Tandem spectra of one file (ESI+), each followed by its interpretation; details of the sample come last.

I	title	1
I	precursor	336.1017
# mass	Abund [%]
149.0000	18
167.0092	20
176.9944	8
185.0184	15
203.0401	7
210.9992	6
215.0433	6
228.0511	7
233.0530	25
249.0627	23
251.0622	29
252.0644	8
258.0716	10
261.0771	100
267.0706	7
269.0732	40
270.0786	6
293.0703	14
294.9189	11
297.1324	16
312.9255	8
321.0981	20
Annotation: Formula candidates: C15H18N3O4S+ (73% of fragment height). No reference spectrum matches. tR 74 s.

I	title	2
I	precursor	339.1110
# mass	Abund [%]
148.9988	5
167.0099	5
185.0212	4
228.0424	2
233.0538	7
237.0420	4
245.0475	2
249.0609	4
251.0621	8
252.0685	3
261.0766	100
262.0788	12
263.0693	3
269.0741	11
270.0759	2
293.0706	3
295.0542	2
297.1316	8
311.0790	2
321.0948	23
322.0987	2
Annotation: Formula candidates: C14H19N4O4S+ (77% of fragment height). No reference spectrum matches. tR 88 s.

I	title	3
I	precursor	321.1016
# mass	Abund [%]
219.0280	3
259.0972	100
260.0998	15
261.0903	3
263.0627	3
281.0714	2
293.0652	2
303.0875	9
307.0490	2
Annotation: Formula: undetermined. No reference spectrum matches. tR 94 s.

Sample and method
The study covers: Streptomyces cattleya RLe1, Streptomyces mobaraensis RLe3, Streptomyces albospinus RLe7, Streptomyces lividans RLe9
MS platform: micrOTOF-Q II
Time: 96 hours
Medium: solid medium
Title: Lychnophora ericoides Endophytes Coculture 02
Keywords: Lychnophora ericoides, Actinobacteria, Endophytes, Fungi, Streptomyces, Kitasatospora
MassIVE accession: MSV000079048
